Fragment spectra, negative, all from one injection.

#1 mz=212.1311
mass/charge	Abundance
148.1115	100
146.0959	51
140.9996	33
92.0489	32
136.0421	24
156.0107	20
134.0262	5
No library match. No confident formula. The spectrum may be mixed. RT = 1.1 min CE 30.

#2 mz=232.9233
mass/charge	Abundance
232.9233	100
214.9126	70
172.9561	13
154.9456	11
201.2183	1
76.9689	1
Reads as inorganic or metal-containing ion. RT = 1.2 min CE 30.

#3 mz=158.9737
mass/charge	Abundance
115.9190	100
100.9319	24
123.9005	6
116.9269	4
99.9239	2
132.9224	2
Reads as inorganic or metal-containing ion. RT = 1.2 min CE 30.

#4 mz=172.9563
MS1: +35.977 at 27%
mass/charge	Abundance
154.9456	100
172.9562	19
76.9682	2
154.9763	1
Tentative composition C7H3Cl2O-. Possibly formed in the source. RT = 1.2 min CE 30.

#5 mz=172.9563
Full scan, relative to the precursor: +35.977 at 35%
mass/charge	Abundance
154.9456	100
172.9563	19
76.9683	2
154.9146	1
Tentative composition C7H3Cl2O-. Possibly formed in the source. RT = 1.1 min CE 30.

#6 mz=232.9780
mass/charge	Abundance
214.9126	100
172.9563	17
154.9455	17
Reads as inorganic or metal-containing ion. The spectrum may be mixed. RT = 1.1 min CE 30.

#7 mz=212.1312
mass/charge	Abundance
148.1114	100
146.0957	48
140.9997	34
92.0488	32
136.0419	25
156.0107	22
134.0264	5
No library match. No confident formula. The spectrum may be mixed. RT = 1.2 min CE 30.

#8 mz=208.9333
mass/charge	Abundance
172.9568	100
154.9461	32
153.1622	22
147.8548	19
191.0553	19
Reads as inorganic or metal-containing ion. RT = 1.1 min CE 30.

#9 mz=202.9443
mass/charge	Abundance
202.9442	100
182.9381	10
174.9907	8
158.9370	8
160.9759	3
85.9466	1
Reads as inorganic or metal-containing ion. RT = 1.1 min CE 30.

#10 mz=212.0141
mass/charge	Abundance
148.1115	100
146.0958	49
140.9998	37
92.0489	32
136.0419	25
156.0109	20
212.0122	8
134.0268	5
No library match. No confident formula. The spectrum may be mixed. RT = 1.1 min CE 30.

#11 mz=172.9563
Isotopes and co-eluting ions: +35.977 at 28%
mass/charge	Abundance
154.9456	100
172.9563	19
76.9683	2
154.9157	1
Tentative composition C7H3Cl2O-. Possibly formed in the source. RT = 1.1 min CE 30.

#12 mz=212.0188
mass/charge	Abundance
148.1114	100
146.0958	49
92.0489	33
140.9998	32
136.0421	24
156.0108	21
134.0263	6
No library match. No confident formula. The spectrum may be mixed. RT = 1.1 min CE 30.

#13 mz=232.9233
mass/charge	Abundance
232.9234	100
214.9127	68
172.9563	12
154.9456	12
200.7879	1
Reads as inorganic or metal-containing ion. RT = 1.1 min CE 30.

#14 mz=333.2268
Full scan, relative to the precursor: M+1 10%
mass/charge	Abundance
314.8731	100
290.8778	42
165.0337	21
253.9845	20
Tentative composition C17H33O6-. Some main peaks are unassigned, so the spectrum may be mixed. RT = 1.1 min CE 30.

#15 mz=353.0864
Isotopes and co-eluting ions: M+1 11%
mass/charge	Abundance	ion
191.0545	100	C7H11O6- quinate
179.0337	26	C9H7O4- caffeate
173.0440	17	C7H9O5- (*C1CC(O)(C(=O)O)CC(O)C1O)
270.9248	11
252.9146	10
135.0438	9	C8H7O2- (*C=Cc1ccc(O)c(O)c1)
353.0898	3
203.0502	3
288.8797	2
294.1762	2
Likely Chlorogenic Acid, O=C(C=Cc1ccc(O)c(O)c1)OC1CC(O)(C(=O)O)CC(O)C1O (C16H18O9, [M-H]-). Class: Cinnamic acids and derivatives. RT = 1.1 min CE 30.
Chance of each structure for C16H18O9 [M-H]-: Chlorogenic Acid, O=C(C=Cc1ccc(O)c(O)c1)OC1CC(O)(C(=O)O)CC(O)C1O (0.73) | 1-Caffeoylquinic acid, O=C(C=Cc1ccc(O)c(O)c1)OC1(C(=O)O)CC(O)C(O)C(O)C1 (0.05) | Cryptochlorogenic acid, O=C(C=Cc1ccc(O)c(O)c1)OC1C(O)CC(O)(C(=O)O)CC1O (0.05) | something else (0.17)

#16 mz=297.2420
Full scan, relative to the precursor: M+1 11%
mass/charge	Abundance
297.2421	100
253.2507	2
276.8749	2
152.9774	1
Ion formula C18H33O3-; adduct and structure open. RT = 1.1 min CE 30.

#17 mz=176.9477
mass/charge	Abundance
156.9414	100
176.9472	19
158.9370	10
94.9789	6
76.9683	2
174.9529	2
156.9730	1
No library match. No confident formula. Neutral losses: H2O to 158.9370, HF to 156.9414. RT = 1.1 min CE 30.

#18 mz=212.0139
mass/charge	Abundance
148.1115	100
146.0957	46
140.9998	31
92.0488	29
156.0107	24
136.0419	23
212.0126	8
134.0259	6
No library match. No confident formula. The spectrum may be mixed. RT = 1.2 min CE 30.

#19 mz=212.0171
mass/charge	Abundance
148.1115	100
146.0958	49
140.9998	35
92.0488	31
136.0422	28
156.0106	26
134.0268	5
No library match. No confident formula. The spectrum may be mixed. RT = 1.1 min CE 30.

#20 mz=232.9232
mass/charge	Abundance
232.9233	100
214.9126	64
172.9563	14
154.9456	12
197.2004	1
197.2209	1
Reads as inorganic or metal-containing ion. RT = 1.2 min CE 30.

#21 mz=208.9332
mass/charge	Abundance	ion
172.9562	100	C7H3Cl2O- (loss of HCl)
154.9454	69
199.1296	30
208.9324	15	C7H4Cl3O- precursor
157.1365	15
C7H4Cl3O-; most likely C7H5Cl3O as [M-H]-. No structure assigned. RT = 1.2 min CE 30.

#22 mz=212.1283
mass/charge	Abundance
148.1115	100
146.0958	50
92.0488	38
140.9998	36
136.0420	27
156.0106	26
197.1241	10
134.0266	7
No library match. No confident formula. Neutral losses: CH2O2 + H2O to 148.1115. The spectrum may be mixed. RT = 1.2 min CE 30.

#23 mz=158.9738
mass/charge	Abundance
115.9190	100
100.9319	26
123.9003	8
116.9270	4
Reads as inorganic or metal-containing ion. RT = 1.1 min CE 30.

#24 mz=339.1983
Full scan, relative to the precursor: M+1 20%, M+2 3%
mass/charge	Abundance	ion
339.1982	100	C19H31O3S- precursor
184.0186	2	C8H8O3S-•
183.0110	2	C8H7O3S-
256.9005	1
C19H31O3S-; most likely C19H32O3S as [M-H]-. No structure assigned. RT = 1.1 min CE 30.
Chance of each structure for C19H32O3S [M-H]-: 4-tridecan-2-ylbenzenesulfonic acid, CCCCCCCCCCCC(C)c1ccc(S(=O)(=O)O)cc1 (in silico) (0.10) | 4-tridecylbenzenesulfonic acid, CCCCCCCCCCCCCc1ccc(S(=O)(=O)O)cc1 (0.04) | something else (0.86)

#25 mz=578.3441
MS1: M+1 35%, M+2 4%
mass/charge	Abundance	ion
279.2315	100	C18H31O2-
504.3079	47	C25H47NO7P- (loss of C3H6O2)
224.0674	11	C7H15NO5P-
279.2666	3
78.9576	3
242.0787	2
131.0113	1
152.0856	1
Probably LPC 18:2, C26H50NO7P, as [M+CH3COO]-. RT = 1.2 min CE 30.

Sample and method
Organism: Homo sapiens
Instrument: Thermo Q Exactive Plus Orbitrap
Sample: method: CSH, negative mode; time: time point 15; material: jejunum lumen supernatant; factor: Time point 15
Title: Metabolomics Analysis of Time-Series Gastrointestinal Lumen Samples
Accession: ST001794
